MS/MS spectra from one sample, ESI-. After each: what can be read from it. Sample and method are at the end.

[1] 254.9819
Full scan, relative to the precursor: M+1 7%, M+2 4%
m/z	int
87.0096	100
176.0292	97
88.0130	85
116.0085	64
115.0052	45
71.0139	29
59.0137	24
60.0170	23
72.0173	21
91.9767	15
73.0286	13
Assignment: Ion formula probably C6H7O9S-. Some main peaks are unassigned, so the spectrum may be mixed. Retention time: 5.2 min. Collision energy 53.

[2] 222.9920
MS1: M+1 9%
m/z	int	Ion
79.9578	100
222.9921	52	C6H7O7S- (precursor)
80.9656	47	HO3S-
91.9751	24
71.0139	15	C3H3O2-
157.9063	13
Assignment: C6H7O7S-; most likely C6H8O7S as [M-H]-. No structure assigned. Retention time: 5.3 min. Collision energy 53.
Possible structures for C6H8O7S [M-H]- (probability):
9% 6-formyloxy-3-hydroxy-3,4-dihydro-2H-pyran-4-sulfonic acid, O=COC1=CC(S(=O)(=O)O)C(O)CO1
6% 2-(2-sulfoethyl)but-2-enedioic acid, O=C(O)C=C(CCS(=O)(=O)O)C(=O)O
5% 2-(1-sulfopropylidene)propanedioic acid, CCC(=C(C(=O)O)C(=O)O)S(=O)(=O)O
4% 6-formyloxy-4-hydroxy-3,4-dihydro-2H-pyran-3-sulfonic acid, O=COC1=CC(O)C(S(=O)(=O)O)CO1
76% not listed

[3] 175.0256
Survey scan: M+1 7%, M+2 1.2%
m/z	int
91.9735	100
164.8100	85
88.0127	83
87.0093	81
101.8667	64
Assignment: Reads as inorganic or metal-containing ion. Retention time: 5.3 min. Collision energy 53.

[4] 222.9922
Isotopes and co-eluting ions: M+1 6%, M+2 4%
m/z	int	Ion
79.9577	100
80.9655	40	HO3S-
188.8280	13
116.0446	12
72.0173	11
179.9028	11
70.0380	10
Assignment: Ion formula probably C6H7O7S-. This scan alone may not settle the call. Retention time: 5.5 min. Collision energy 53.

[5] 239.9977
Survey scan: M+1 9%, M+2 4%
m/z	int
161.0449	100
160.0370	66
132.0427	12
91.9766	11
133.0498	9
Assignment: Ion formula probably C9H6NO5S-. This scan alone may not settle the call. Some main peaks are unassigned, so the spectrum may be mixed. Retention time: 5.6 min. Collision energy 53.

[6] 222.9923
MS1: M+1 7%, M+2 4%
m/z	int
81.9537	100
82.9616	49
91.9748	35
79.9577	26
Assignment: Reads as inorganic or metal-containing ion. Retention time: 5.6 min. Collision energy 53.

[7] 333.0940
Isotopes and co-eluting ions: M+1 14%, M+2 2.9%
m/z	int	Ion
89.0254	100	C3H5O3-
91.9766	65
150.1461	63
112.0009	54
Assignment: C12H17N2O9-; most likely C12H18N2O9 as [M-H]-. No structure assigned. This scan alone may not settle the call. Retention time: 5.6 min. Collision energy 53.

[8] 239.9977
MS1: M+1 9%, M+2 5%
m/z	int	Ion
160.0415	100	C9H6NO2-
159.0339	73	C9H5NO2-•
131.0392	14
162.0478	14
91.9767	14
161.0384	11
100.0877	8
78.9089	7
54.0101	6
Assignment: Ion formula probably C9H6NO5S-. Retention time: 5.7 min. Collision energy 53.

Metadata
Species: Rattus norvegicus
Acquired on: Thermo Q Exactive Orbitrap
This injection: time: 3 weeks treatment; treatment: fluoxetine; health: chronic social isolation (depression model); dose: 15 mg/kg/day; material: serum; group: Chronic social isolation
Project: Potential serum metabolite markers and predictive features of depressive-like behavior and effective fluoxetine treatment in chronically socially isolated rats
